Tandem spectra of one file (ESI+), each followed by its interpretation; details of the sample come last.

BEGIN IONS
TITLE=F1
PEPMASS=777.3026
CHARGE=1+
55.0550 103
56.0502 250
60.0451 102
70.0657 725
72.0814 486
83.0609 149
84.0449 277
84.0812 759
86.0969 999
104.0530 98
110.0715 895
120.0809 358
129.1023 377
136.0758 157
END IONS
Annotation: By mass alone: 120.0809 C8H10N+, 110.0715 C5H8N3+, 86.0969 C5H12N+, 84.0812 C5H10N+, 84.0449 C4H6NO+, 83.0609 C4H7N2+, 72.0814 C4H10N+, 70.0657 C4H8N+, 60.0451 C2H6NO+, 56.0502 C3H6N+, 55.0550 C4H7+. Possible markers: 120.0809 (phenylalanine immonium), 110.0715 (histidine immonium), 86.0969 (leucine or isoleucine immonium). RT = 354 s

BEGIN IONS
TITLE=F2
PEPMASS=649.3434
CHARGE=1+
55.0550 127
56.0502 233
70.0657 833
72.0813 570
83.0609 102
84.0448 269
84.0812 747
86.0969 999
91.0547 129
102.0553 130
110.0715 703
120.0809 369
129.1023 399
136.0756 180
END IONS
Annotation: By mass alone: 120.0809 C8H10N+, 110.0715 C5H8N3+, 102.0553 C4H8NO2+, 91.0547 C7H7+, 86.0969 C5H12N+, 84.0812 C5H10N+, 84.0448 C4H6NO+, 83.0609 C4H7N2+, 72.0813 C4H10N+, 70.0657 C4H8N+, 56.0502 C3H6N+, 55.0550 C4H7+. Possible markers: 120.0809 (phenylalanine immonium), 110.0715 (histidine immonium), 86.0969 (leucine or isoleucine immonium). RT = 354 s

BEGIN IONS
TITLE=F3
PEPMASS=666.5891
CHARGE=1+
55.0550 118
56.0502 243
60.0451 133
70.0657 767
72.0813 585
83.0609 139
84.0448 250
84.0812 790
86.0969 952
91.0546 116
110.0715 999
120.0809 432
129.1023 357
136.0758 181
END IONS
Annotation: Candidate ion formulas, none certain: C43H76N3O2+ (score 0.12, explains 97%). By mass alone: 120.0809 C8H10N+, 110.0715 C5H8N3+, 91.0546 C7H7+, 86.0969 C5H12N+, 84.0812 C5H10N+, 84.0448 C4H6NO+, 83.0609 C4H7N2+, 72.0813 C4H10N+, 70.0657 C4H8N+, 60.0451 C2H6NO+, 56.0502 C3H6N+, 55.0550 C4H7+. Possible markers: 120.0809 (phenylalanine immonium), 110.0715 (histidine immonium), 86.0969 (leucine or isoleucine immonium). RT = 355 s

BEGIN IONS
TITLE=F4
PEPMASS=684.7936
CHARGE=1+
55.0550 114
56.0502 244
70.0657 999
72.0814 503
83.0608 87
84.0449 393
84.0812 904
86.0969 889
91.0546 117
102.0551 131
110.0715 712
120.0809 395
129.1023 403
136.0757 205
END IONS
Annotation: By mass alone: 120.0809 C8H10N+, 110.0715 C5H8N3+, 102.0551 C4H8NO2+, 91.0546 C7H7+, 86.0969 C5H12N+, 84.0812 C5H10N+, 84.0449 C4H6NO+, 83.0608 C4H7N2+, 72.0814 C4H10N+, 70.0657 C4H8N+, 56.0502 C3H6N+, 55.0550 C4H7+. Possible markers: 120.0809 (phenylalanine immonium), 110.0715 (histidine immonium), 86.0969 (leucine or isoleucine immonium). RT = 355 s

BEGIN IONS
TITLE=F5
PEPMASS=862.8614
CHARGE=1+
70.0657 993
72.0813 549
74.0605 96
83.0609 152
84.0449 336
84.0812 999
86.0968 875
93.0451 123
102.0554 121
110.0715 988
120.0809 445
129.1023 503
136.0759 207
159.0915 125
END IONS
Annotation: By mass alone: 159.0915 C10H11N2+, 120.0809 C8H10N+, 110.0715 C5H8N3+, 102.0554 C4H8NO2+, 93.0451 C5H5N2+, 86.0968 C5H12N+, 84.0812 C5H10N+, 84.0449 C4H6NO+, 83.0609 C4H7N2+, 74.0605 C3H8NO+, 72.0813 C4H10N+, 70.0657 C4H8N+. Possible markers: 120.0809 (phenylalanine immonium), 110.0715 (histidine immonium), 86.0968 (leucine or isoleucine immonium). RT = 356 s

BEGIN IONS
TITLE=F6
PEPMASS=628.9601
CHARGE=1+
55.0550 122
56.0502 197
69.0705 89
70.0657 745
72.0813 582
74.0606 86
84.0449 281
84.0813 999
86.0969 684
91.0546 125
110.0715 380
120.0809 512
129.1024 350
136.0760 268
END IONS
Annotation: By mass alone: 136.0760 C8H10NO+, 120.0809 C8H10N+, 110.0715 C5H8N3+, 91.0546 C7H7+, 86.0969 C5H12N+, 84.0813 C5H10N+, 84.0449 C4H6NO+, 74.0606 C3H8NO+, 72.0813 C4H10N+, 70.0657 C4H8N+, 69.0705 C5H9+, 56.0502 C3H6N+, 55.0550 C4H7+. Possible markers: 136.0760 (tyrosine immonium), 120.0809 (phenylalanine immonium), 110.0715 (histidine immonium). RT = 359 s

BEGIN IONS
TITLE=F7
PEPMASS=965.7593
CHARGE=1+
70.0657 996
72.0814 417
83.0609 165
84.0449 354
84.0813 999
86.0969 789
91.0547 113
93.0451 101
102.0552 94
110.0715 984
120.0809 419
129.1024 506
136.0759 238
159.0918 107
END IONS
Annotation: By mass alone: 159.0918 C10H11N2+, 120.0809 C8H10N+, 110.0715 C5H8N3+, 102.0552 C4H8NO2+, 93.0451 C5H5N2+, 91.0547 C7H7+, 86.0969 C5H12N+, 84.0813 C5H10N+, 84.0449 C4H6NO+, 83.0609 C4H7N2+, 72.0814 C4H10N+, 70.0657 C4H8N+. Possible markers: 120.0809 (phenylalanine immonium), 110.0715 (histidine immonium), 86.0969 (leucine or isoleucine immonium). RT = 360 s

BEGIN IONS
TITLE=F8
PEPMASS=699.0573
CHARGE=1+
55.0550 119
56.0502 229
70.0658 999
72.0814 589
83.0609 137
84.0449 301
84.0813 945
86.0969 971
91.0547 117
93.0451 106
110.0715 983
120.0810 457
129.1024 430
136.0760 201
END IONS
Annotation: By mass alone: 120.0810 C8H10N+, 110.0715 C5H8N3+, 93.0451 C5H5N2+, 91.0547 C7H7+, 86.0969 C5H12N+, 84.0813 C5H10N+, 84.0449 C4H6NO+, 83.0609 C4H7N2+, 72.0814 C4H10N+, 70.0658 C4H8N+, 56.0502 C3H6N+, 55.0550 C4H7+. Possible markers: 120.0810 (phenylalanine immonium), 110.0715 (histidine immonium), 86.0969 (leucine or isoleucine immonium). RT = 361 s

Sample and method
Organism: Golden Syrian hamster
Acquired on: Q Exactive Plus
Preparation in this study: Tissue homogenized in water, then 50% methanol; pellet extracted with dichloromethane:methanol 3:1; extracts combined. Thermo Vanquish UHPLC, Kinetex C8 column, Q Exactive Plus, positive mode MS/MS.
Treatment: no antibiotics
Health: infected with Leishmania donovani
Method: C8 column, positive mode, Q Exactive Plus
Material: spleen
Dataset: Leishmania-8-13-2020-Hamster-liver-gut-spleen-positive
